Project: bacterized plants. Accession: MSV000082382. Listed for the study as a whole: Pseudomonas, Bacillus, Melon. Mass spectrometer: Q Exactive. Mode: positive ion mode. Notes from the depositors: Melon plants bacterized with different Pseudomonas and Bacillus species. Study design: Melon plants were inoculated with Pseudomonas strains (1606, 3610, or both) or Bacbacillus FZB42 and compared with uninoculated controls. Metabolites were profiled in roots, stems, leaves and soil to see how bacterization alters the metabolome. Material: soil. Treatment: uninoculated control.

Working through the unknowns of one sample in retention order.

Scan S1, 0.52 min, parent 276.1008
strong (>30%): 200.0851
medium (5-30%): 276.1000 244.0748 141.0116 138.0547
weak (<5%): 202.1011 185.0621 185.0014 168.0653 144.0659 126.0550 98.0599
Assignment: Losses from the precursor: CH4O to 244.0748. Candidate ion formulas, none certain: C10H18N3O4S+ 0.63. Top candidate: [M+H]+ of C10H17N3O4S. Assuming C10H18N3O4S+: assigned ions: 244.0748 C9H14N3O3S+, 200.0851 C8H14N3OS+, 141.0116 C5H5N2OS+, 138.0547 C7H8NO2+. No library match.

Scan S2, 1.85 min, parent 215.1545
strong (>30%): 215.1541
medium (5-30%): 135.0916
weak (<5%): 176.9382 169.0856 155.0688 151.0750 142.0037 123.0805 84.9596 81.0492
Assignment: Low-mass fragments fit 135.0916 C8H11N2+. Candidate ion formulas, none certain: C14H19N2+ 0.13. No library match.

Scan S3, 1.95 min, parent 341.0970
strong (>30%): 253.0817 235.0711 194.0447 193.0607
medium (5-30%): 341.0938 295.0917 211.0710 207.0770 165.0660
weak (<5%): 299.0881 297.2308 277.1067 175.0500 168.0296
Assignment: Losses from the precursor: CH2O2 to 295.0917, C6H8O6 to 165.0660. Candidate ion formulas, none certain: C14H17N2O8+ 0.86. Top candidate: [M+H]+ of C14H16N2O8. Assuming C14H17N2O8+: fragments: 295.0917 C13H15N2O6+, 253.0817 C11H13N2O5+, 235.0711 C11H11N2O4+, 211.0710 C9H11N2O4+, 207.0770 C10H11N2O3+, 194.0447 C9H8NO4+, 193.0607 C9H9N2O3+, 175.0500 C9H7N2O2+, 165.0660 C8H9N2O2+. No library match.

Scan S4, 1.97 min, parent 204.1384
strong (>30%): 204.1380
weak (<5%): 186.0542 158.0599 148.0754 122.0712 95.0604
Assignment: C13H18NO+; most likely C13H17NO as [M+H]+. No structure assigned.

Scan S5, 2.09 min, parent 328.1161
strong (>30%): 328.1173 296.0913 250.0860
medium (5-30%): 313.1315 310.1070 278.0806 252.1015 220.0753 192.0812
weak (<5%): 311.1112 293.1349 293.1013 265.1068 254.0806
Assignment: Losses from the precursor: CH4O to 296.0913. Candidate ion formulas, none certain: C18H18NO5+ 0.65; C16H19NNaO5+ 0.14. Top candidate: [M+H]+ of C18H17NO5. Assuming C18H18NO5+: assigned ions: 310.1070 C18H16NO4+, 296.0913 C17H14NO4+, 278.0806 C17H12NO3+, 252.1015 C16H14NO2+, 250.0860 C16H12NO2+, 220.0753 C15H10NO+, 192.0812 C14H10N+. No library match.

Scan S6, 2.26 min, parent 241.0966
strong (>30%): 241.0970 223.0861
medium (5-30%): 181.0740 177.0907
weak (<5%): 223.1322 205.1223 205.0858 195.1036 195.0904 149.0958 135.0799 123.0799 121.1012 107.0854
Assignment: Tentatively O=C(O)CCc1nccc2c1[nH]c1ccccc12 or a related isomer (C14H12N2O2, [M+H]+). Confidence 0.54.
Possible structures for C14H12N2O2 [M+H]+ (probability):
O=C(O)CCc1nccc2c1[nH]c1ccccc12: 0.10
none of these: 0.90
Peaks:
195.0904 = C13H11N2+ (CH2O2 lost)
223.0861 = C14H11N2O+ (H2O lost)
241.0970 = C14H13N2O2+ precursor

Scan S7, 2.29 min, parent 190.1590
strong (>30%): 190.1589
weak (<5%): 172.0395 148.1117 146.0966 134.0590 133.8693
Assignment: C13H20N+; most likely C13H19N as [M+H]+. No structure assigned.

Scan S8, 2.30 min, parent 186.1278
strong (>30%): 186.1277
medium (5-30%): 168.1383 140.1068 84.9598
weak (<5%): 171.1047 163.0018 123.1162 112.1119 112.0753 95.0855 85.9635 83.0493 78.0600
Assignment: No formula scored well. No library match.

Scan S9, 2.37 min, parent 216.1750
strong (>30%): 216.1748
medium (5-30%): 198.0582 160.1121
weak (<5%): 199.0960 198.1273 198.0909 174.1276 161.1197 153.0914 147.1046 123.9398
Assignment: Ion formula probably C15H22N+. Confidence 0.51.
Peaks:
160.1121 = C11H14N+ (C4H8 lost)
161.1197 = C11H15N+•
174.1276 = C12H16N+ (C3H6 lost)
216.1748 = C15H22N+ precursor

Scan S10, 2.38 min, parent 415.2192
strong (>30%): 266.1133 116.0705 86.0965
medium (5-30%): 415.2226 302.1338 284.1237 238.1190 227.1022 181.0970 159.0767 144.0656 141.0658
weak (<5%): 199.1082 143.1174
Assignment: Ion formula probably C18H31N4O7+. Confidence 0.77.
Peaks:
86.0965 = C5H12N+
116.0705 = C5H10NO2+
141.0658 = C6H9N2O2+
144.0656 = C6H10NO3+
159.0767 = C6H11N2O3+
181.0970 = C9H13N2O2+
227.1022 = C10H15N2O4+ (C8H16N2O3 lost)
238.1190 = C11H16N3O3+ (C7H15NO4 lost)
266.1133 = C12H16N3O4+ (C6H15NO3 lost)
284.1237 = C12H18N3O5+ (C6H13NO2 lost)
302.1338 = C12H20N3O6+ (C6H11NO lost)
415.2226 = C18H31N4O7+ precursor

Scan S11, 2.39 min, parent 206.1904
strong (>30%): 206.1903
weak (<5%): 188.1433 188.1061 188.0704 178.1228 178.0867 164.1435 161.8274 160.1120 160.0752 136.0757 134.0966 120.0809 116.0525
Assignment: Losses from the precursor: C3H6 to 164.1435. Low-mass fragments fit 164.1435 C11H18N+, 134.0966 C9H12N+, 120.0809 C8H10N+. Often a marker: 120.0809 (phenylalanine immonium); isomers are possible. No formula scored well. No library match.

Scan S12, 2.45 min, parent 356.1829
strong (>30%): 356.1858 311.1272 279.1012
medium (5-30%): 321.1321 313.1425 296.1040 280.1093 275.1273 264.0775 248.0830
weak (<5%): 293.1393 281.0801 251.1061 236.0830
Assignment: Likely N-Methylcorydine, COc1cc2c3c(c1O)-c1c(ccc(OC)c1OC)CC3[N+](C)(C)CC2 or a close isomer (C21H26NO4, [M]+). Likely class: Aporphines. Confidence 0.88.
Possible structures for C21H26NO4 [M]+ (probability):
Xanthoplanine, COc1cc2c(cc1O)CC1c3c(cc(OC)c(OC)c3-2)CC[N+]1(C)C: 0.21
Menisperine, COc1ccc2c(c1O)-c1c(OC)c(OC)cc3c1C(C2)[N+](C)(C)CC3: 0.09
N-Methylcorydine, COc1cc2c3c(c1O)-c1c(ccc(OC)c1OC)CC3[N+](C)(C)CC2: 0.09
COc1cc2c(cc1OC)-c1c(O)c(OC)cc3c1C(C2)[N+](C)(C)CC3: 0.05
COc1cc2c(cc1O)-c1c(OC)c(OC)cc3c1C(C2)[N+](C)(C)CC3: 0.03
none of these: 0.53
Peaks:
251.1061 = C17H15O2+ (C4H11NO2 lost)
275.1273 = C16H19O4+ (C5H7N lost)
279.1012 = C18H15O3+ (C3H11NO lost)
280.1093 = C18H16O3+•
296.1040 = C18H16O4+•
311.1272 = C19H19O4+ (C2H7N lost)
313.1425 = C19H21O4+ (C2H5N lost)
356.1858 = C21H26NO4+ precursor

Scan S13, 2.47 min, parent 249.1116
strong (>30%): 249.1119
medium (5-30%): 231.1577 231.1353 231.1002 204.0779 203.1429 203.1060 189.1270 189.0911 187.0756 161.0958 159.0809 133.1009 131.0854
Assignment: Losses from the precursor: H2O to 231.1002, CH2O2 to 203.1060, C2H4O2 to 189.0911. Low-mass fragments fit 133.1009 C10H13+, 131.0854 C10H11+. No formula scored well. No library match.

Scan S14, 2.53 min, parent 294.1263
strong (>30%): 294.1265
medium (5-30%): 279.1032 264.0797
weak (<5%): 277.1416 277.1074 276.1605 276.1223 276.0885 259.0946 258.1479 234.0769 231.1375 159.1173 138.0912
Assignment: Candidate ion formulas, none certain: C14H20N3O2S+ 0.48. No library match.

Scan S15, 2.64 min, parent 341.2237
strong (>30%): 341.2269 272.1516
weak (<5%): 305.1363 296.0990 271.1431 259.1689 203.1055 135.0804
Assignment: Candidate ion formulas, none certain: C21H29N2O2+ 0.22. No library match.
